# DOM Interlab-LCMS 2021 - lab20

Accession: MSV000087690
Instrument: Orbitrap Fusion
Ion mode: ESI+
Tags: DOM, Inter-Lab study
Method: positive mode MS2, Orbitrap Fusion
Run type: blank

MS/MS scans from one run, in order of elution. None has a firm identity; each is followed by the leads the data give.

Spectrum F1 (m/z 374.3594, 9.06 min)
147.848 1.9
182.944 2.0
198.928 2.0
267.254 3.9
268.296 3.9 "C18H38N+ (C4H10O3 lost)"
312.322 34.4 "C20H42NO+ (C2H6O2 lost)"
367.710 3.1
374.358 100.0 "C22H48NO3+ precursor"
Result: Best ion formula, uncertain: C22H48NO3+.

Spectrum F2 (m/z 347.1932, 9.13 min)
165.053 100.0 "C9H9O3+ (C10H18N2O lost)"
182.960 5.5
184.850 3.3
195.114 5.1 "C15H15+ (C4H12N2O4 lost)"
210.148 4.7
227.141 5.9 "C16H19O+ (C3H8N2O3 lost)"
243.811 4.9
283.128 5.1
301.037 8.1
319.048 15.0
329.171 8.3
347.194 8.8 "C19H27N2O4+ precursor"
Result: Ion C19H27N2O4+, likely [M+H]+ of C19H26N2O4; structure open.

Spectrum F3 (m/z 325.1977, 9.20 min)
149.094 5.3 "C10H13O+ (C8H16O4 lost)"
153.053 6.5 "C8H9O3+ (C10H20O2 lost)"
155.069 4.5 "C8H11O3+ (C10H18O2 lost)"
163.110 5.4 "C11H15O+ (C7H14O4 lost)"
165.088 6.0 "C10H13O2+ (C8H16O3 lost)"
172.079 4.5
175.074 4.4 "C11H11O2+ (C7H18O3 lost)"
177.089 4.0
187.072 3.2
191.105 8.1 "C12H15O2+ (C6H14O3 lost)"
202.837 4.4
209.115 100.0 "C12H17O3+ (C6H12O2 lost)"
219.098 5.7
237.109 86.5 "C13H17O4+ (C5H12O lost)"
247.131 4.6
269.134 26.9
276.858 5.0
284.292 19.1
293.171 9.2 "C17H25O4+ (CH4O lost)"
293.208 4.6
300.806 4.6
307.223 5.0
325.196 7.9 "C18H29O5+ precursor"
Result: Ion C18H29O5+, likely [M+H]+ of C18H28O5; structure open.

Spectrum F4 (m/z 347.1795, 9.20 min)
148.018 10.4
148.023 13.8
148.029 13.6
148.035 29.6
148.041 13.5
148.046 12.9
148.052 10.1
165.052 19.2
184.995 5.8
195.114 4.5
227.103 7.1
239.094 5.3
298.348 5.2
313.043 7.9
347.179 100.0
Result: Ion formula C18H28NaO5+; adduct and structure open. This ion alone may not settle the call.

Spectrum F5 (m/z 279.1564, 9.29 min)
149.021 100.0 "C8H5O3+ (C8H18O lost)"
190.047 3.2
219.054 4.9
279.154 5.5 "C16H23O4+ precursor"
Result: Ion C16H23O4+, likely [M+H]+ of C16H22O4; structure open.
Structure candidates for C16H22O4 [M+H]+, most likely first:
  0.30 Dibutyl phthalate, CCCCOC(=O)c1ccccc1C(=O)OCCCC
  0.07 Diisobutyl phthalate, CC(C)COC(=O)c1ccccc1C(=O)OCC(C)C
  0.05 MEHP, CCCCC(CC)COC(=O)c1ccccc1C(=O)O
  0.58 other

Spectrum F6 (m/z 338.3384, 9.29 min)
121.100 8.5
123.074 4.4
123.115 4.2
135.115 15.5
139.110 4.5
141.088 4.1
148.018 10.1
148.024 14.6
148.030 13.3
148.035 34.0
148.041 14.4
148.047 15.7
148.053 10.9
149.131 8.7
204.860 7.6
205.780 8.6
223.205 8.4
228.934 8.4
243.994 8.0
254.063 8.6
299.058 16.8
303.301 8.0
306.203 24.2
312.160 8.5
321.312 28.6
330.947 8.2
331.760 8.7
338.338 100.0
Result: Best ion formula, uncertain: C22H44NO+.

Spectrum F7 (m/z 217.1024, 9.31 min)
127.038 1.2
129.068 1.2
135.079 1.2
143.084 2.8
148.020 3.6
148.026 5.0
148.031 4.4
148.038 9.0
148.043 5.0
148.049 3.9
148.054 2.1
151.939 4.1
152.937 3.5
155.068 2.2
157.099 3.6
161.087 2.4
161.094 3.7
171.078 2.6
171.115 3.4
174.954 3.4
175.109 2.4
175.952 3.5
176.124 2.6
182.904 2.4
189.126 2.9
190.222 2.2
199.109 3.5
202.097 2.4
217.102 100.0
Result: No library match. Formula: undetermined. Small ions: 171.115 C13H15+, 157.099 C12H13+, 143.084 C11H11+, 129.068 C10H9+.

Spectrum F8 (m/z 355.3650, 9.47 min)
148.024 8.4
148.029 8.7
148.035 19.7
148.041 7.7
148.047 8.7
148.052 6.5
196.956 3.9
218.903 6.4
275.127 4.6
285.006 4.6
295.149 5.0
308.897 50.0
309.109 4.8
309.899 6.4
313.900 4.8
314.132 4.6
314.338 9.0 "C20H44NO+ (C2H3N lost)"
324.322 100.0 "C21H42NO+ (CH5N lost)"
326.907 8.0
331.912 12.6
338.338 12.8 "C22H44NO+ (NH3 lost)"
355.364 53.9 "C22H47N2O+ precursor"
Result: Best ion formula, uncertain: C22H47N2O+.
Structure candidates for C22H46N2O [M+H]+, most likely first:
  0.14 N-[3-(methylamino)propyl]octadecanamide, CCCCCCCCCCCCCCCCCC(=O)NCCCNC
  0.86 other

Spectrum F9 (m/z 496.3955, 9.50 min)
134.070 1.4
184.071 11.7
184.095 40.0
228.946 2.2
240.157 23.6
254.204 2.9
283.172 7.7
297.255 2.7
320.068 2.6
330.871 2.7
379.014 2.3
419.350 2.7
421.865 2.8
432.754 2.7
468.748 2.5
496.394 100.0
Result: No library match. Formula candidates: C29H54NO5+, score 0.22.

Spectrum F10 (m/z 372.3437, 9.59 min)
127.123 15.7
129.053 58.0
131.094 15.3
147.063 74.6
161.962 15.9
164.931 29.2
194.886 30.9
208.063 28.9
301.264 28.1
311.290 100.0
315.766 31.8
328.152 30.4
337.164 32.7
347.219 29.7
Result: Best ion formula, uncertain: C22H46NO3+.

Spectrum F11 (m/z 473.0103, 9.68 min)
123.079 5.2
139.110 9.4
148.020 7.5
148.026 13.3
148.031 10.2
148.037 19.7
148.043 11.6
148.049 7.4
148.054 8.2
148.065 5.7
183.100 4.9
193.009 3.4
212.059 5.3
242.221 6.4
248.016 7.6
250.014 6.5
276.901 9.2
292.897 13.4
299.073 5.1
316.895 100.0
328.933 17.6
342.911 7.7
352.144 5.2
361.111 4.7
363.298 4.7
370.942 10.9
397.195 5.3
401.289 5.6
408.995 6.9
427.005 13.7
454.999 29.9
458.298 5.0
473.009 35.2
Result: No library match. Formula: undetermined. Precursor loses H2O to 454.999, CH2O2 to 427.005. Small ions: 139.110 C9H15O+, 123.079 C8H11O+.

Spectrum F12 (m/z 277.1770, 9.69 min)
133.099 3.6
145.099 3.6
149.021 6.7 "C8H5O3+ (C9H20 lost)"
161.094 4.7 "C11H13O+ (C6H12O2 lost)"
170.801 3.3
177.125 4.5 "C12H17O+ (C5H8O2 lost)"
179.104 13.4 "C11H15O2+ (C6H10O lost)"
189.089 4.7 "C12H13O2+ (C5H12O lost)"
192.090 3.1
203.104 3.6
217.120 5.5 "C14H17O2+ (C3H8O lost)"
217.156 3.4
235.166 100.0 "C15H23O2+ (C2H2O lost)"
236.161 6.4
245.912 3.3
259.165 3.6
259.202 3.7
277.176 84.1 "C17H25O3+ precursor"
Result: Ion C17H25O3+, likely [M+H]+ of C17H24O3; structure open.
Structure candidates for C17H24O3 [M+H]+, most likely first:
  0.09 (3,6-ditert-butyl-2-formylphenyl) acetate, CC(=O)Oc1c(C(C)(C)C)ccc(C(C)(C)C)c1C=O
  0.04 (2,6-ditert-butyl-4-formylphenyl) acetate, CC(=O)Oc1c(C(C)(C)C)cc(C=O)cc1C(C)(C)C
  0.03 CC(=O)OC=C1C=C(C(C)(C)C)C(=O)C(C(C)(C)C)=C1
  0.84 other

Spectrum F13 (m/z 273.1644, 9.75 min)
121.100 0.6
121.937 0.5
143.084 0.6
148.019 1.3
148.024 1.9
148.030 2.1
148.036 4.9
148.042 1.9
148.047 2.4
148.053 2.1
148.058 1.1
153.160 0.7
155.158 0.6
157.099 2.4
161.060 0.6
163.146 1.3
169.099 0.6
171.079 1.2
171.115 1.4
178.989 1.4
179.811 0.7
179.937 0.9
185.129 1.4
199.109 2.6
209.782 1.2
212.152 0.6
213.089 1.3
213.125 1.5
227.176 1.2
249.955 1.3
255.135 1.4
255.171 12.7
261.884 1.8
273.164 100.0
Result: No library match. Formula: undetermined. Small ions: 171.115 C13H15+, 163.146 C12H19+, 157.099 C12H13+, 143.084 C11H11+.

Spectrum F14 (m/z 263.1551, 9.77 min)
123.079 1.6
124.020 1.1
133.099 1.1
151.031 15.6 "C7H7N2S+ (C8H16 lost)"
160.015 1.0
161.130 1.0
175.073 1.2
175.109 1.0
185.130 1.0
185.846 0.9
189.089 1.3
203.103 1.0
207.092 27.9 "C11H15N2S+ (C4H8 lost)"
214.058 0.9
217.083 1.2
222.109 1.0
245.187 1.0
263.154 100.0 "C15H23N2S+ precursor"
Result: Ion C15H23N2S+, likely [M+H]+ of C15H22N2S; structure open.
Structure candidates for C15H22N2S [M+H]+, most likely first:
  0.51 N,N-dibutyl-1,3-benzothiazol-2-amine, CCCCN(CCCC)c1nc2ccccc2s1
  0.04 N,N-bis(2-methylpropyl)-1,3-benzothiazol-2-amine, CC(C)CN(CC(C)C)c1nc2ccccc2s1
  0.45 other

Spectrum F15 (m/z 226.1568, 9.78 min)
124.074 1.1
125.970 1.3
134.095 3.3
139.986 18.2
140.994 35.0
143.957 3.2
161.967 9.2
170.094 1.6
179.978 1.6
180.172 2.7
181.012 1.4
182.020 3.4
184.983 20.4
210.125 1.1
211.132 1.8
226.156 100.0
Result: Best ion formula, uncertain: C16H20N+. This spectrum alone may not be enough to confirm it.

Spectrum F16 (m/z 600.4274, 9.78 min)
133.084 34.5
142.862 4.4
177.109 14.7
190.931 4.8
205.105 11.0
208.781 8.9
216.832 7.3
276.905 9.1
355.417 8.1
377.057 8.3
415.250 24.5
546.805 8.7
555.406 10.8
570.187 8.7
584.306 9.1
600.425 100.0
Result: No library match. Formula: undetermined. Precursor loses CH3NO to 555.406. Small ions: 133.084 C6H13O3+. Possible markers: 133.084 (polyethylene glycol unit).
